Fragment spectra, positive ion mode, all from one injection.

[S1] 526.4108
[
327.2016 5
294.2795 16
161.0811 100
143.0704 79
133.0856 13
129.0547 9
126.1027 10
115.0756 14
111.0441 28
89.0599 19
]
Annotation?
Best ion formula, uncertain: C30H56NO6+. This ion alone may not settle the call. Confidence 0.86. It comes off at 11.6 min.
Fragment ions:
294.2795: C19H36NO+
161.0811: C7H13O4+
143.0704: C7H11O3+
115.0756: C6H11O2+
111.0441: C6H7O2+

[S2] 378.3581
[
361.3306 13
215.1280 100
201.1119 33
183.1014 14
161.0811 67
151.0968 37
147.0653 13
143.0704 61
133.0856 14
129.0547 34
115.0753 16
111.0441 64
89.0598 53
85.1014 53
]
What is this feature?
Ion formula C21H48NO4+; adduct and structure open. It comes off at 11.7 min.

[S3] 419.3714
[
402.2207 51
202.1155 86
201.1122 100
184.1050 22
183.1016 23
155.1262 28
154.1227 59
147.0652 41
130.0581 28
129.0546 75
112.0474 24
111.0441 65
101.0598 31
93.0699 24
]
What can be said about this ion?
By mass alone: 154.1227 C9H16NO+, 111.0441 C6H7O2+, 101.0598 C5H9O2+, 93.0699 C7H9+. It comes off at 11.8 min.

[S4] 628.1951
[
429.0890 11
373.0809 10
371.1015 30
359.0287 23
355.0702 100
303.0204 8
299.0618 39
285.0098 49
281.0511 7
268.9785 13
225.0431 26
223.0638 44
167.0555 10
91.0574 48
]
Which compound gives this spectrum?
Likely siloxane background ion. Confidence 0.95. It comes off at 11.7 min.

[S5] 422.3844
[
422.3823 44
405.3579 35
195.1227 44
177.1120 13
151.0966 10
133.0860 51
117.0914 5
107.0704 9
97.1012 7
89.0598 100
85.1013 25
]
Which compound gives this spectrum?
Tentatively 2-[2-[2-(2-pentadecoxyethoxy)ethoxy]ethoxy]ethanol, CCCCCCCCCCCCCCCOCCOCCOCCOCCO or a related isomer (C23H48O5, [M+NH4]+). Class: Organooxygen compounds. Confidence 0.56. It comes off at 11.7 min.
Candidates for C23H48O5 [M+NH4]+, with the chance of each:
2-[2-[2-(2-pentadecoxyethoxy)ethoxy]ethoxy]ethanol, CCCCCCCCCCCCCCCOCCOCCOCCOCCO 56%
not listed 44%
Fragment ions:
422.3823: precursor
405.3579: C23H49O5+ (NH3 lost)
195.1227: C8H19O5+
151.0966: C6H15O4+
117.0914: C6H13O2+
107.0704: C4H11O3+
97.1012: C7H13+
85.1013: C6H13+

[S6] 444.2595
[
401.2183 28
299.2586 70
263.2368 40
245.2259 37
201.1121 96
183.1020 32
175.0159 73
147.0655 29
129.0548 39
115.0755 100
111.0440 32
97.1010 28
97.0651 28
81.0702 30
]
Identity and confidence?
Best ion formula, uncertain: C22H38NO8+. This scan alone may not settle the call. Confidence 0.74. It comes off at 11.7 min.
Fragment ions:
401.2183: C20H33O8+ (C2H5N lost)
299.2586: C18H35O3+
263.2368: C18H31O+
245.2259: C18H29+
201.1121: C10H17O4+
183.1020: C10H15O3+
115.0755: C6H11O2+
111.0440: C6H7O2+
97.1010: C7H13+
97.0651: C6H9O+
81.0702: C6H9+

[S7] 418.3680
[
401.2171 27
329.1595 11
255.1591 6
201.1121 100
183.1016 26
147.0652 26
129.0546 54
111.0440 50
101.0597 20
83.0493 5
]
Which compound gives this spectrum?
Ion formula C27H48NO2+; adduct and structure open. This ion alone may not settle the call. Much of the strong signal is not assigned to this ion. It comes off at 11.7 min.

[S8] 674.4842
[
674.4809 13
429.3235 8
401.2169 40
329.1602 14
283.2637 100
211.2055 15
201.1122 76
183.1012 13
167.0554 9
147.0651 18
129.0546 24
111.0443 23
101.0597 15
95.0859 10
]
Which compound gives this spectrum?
C36H68NO10+; most likely C36H64O10 as [M+NH4]+. No structure assigned. Confidence 0.72. It comes off at 11.5 min.
Fragment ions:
674.4809: precursor
401.2169: C20H33O8+
329.1602: C16H25O7+
283.2637: C18H35O2+
211.2055: C14H27O+
201.1122: C10H17O4+
183.1012: C10H15O3+
167.0554: C5H11O6+
111.0443: C6H7O2+
101.0597: C5H9O2+
95.0859: C7H11+

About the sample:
Source given for the study: environmental samples
Acquired on: Q Exactive
Study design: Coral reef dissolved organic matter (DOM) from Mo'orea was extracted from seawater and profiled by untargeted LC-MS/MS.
Method: Q Exactive LC-MS/MS, PPL extract
Setting: coral reef, Mo'orea
Material: seawater DOM (PPL extract)
Dataset: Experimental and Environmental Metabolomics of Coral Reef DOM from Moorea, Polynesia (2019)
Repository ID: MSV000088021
